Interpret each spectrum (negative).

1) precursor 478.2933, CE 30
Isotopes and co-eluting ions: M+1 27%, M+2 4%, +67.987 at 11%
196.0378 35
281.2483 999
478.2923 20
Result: A weak lead: LPE 18:1, C23H46NO7P, [M-H]-. tR 4.3 min.
Peaks:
478.2923 = precursor
281.2483 = C18H33O2-

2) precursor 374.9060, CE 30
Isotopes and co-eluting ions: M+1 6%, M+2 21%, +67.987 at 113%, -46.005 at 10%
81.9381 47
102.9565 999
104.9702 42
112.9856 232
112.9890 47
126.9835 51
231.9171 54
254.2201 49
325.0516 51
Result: Reads as salt cluster ion (C5H5O10ClNa5-). tR 4.4 min.

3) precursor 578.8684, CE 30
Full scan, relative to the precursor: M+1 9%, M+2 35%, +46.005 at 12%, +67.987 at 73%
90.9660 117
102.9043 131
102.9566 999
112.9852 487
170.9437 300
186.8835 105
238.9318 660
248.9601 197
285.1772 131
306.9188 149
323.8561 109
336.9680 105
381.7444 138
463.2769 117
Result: Reads as inorganic or metal-containing ion. tR 4.4 min.

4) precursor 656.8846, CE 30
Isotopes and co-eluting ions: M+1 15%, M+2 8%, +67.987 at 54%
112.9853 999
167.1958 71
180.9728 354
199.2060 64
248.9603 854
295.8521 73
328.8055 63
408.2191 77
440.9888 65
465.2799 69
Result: Reads as inorganic or metal-containing ion. tR 4.4 min.

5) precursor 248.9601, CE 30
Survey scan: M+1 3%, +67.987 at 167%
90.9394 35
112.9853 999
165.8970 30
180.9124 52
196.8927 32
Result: Reads as inorganic or metal-containing ion. tR 4.3 min.

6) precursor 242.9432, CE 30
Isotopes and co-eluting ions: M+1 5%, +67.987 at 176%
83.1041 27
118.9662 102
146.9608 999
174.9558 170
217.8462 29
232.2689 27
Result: Reads as inorganic or metal-containing ion. This scan alone may not settle the call. tR 4.3 min.

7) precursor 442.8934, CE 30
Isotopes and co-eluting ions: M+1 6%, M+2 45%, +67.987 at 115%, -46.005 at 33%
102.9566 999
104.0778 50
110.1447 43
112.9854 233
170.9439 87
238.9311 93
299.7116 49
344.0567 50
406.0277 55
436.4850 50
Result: Reads as inorganic or metal-containing ion. tR 4.3 min.

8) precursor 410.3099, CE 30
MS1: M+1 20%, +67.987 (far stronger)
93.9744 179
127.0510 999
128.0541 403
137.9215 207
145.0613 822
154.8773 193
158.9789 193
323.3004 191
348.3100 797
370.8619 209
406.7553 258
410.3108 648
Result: Ion formula C23H41N2O4-; adduct and structure open. What was isolated is the M+1 isotope of that ion. tR 4.3 min.

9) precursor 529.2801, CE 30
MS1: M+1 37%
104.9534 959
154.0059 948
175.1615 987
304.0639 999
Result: Tentative composition C30H41O8-. This scan alone may not settle the call. Some main peaks are unassigned, so the spectrum may be mixed. tR 4.4 min.

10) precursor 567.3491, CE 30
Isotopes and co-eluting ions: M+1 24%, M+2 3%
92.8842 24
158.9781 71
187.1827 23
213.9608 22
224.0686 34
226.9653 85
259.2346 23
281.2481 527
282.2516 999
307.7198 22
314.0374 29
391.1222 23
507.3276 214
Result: Ion formula C27H53NO9P-; adduct and structure open. What was isolated is the M+1 isotope of that ion. tR 4.4 min.

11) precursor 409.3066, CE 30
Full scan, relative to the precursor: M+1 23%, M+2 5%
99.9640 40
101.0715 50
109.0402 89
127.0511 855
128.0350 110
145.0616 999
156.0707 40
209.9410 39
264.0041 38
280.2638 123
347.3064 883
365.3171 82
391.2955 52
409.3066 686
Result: A weak lead: FA 18:1 amide of glutamine, C23H42N2O4, [M-H]-. tR 4.3 min.
Peaks:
409.3066 = precursor
391.2955 = C23H39N2O3- (loss of H2O)
365.3171 = C22H41N2O2- (loss of CO2)
347.3064 = C22H39N2O- (loss of CH2O3)
280.2638 = C18H34NO-
145.0616 = C5H9N2O3-
128.0350 = C5H6NO3-
127.0511 = C5H7N2O2-
109.0402 = C5H5N2O-
101.0715 = C4H9N2O-

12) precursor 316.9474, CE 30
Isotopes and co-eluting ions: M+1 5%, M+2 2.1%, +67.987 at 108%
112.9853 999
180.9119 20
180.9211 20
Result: Reads as inorganic or metal-containing ion. This scan alone may not settle the call. tR 4.4 min.

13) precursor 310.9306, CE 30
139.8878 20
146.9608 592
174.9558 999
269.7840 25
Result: Reads as inorganic or metal-containing ion. The spectrum may be mixed. tR 4.3 min.

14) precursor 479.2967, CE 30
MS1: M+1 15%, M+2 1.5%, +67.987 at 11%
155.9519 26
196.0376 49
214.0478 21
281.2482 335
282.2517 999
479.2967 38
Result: Ion formula C23H45NO7P-; adduct and structure open. What was isolated is the M+1 isotope of that ion. tR 4.4 min.

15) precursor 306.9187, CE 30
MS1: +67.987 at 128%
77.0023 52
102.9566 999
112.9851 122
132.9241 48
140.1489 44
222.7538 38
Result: Reads as inorganic or metal-containing ion. tR 4.3 min.

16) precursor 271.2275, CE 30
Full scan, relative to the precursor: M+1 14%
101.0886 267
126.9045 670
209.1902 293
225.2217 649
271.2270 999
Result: Ion formula C16H31O3-; adduct and structure open. tR 4.4 min.
Peaks:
271.2270 = precursor
225.2217 = C15H29O- (loss of CH2O2)
209.1902 = C14H25O- (loss of C2H6O2)

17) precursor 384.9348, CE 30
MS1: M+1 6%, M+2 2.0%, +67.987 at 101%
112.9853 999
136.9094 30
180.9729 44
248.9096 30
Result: Reads as salt cluster ion (C6O6F9Na2-). tR 4.4 min.

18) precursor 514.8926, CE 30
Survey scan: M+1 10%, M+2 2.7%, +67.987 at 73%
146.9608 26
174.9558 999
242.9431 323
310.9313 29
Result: Reads as inorganic or metal-containing ion. tR 4.4 min.

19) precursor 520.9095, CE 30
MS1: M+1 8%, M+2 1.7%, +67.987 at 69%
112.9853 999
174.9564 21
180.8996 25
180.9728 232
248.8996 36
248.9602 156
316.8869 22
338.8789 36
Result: Reads as inorganic or metal-containing ion. tR 4.4 min.

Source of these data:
Sample origin: Helicoverpa armigera
Instrument: Thermo Fusion Tribrid Orbitrap
Run details: method: negative mode; medium: artificial diet; material: whole larvae; time: early response (0.5-6 h); treatment: artificial diet with rCanPI-7 protease inhibitor; chromatography: Reversed phase; ACQUITY UPLC HSS T3 (100 x 2.1mm,1.8um)
Title: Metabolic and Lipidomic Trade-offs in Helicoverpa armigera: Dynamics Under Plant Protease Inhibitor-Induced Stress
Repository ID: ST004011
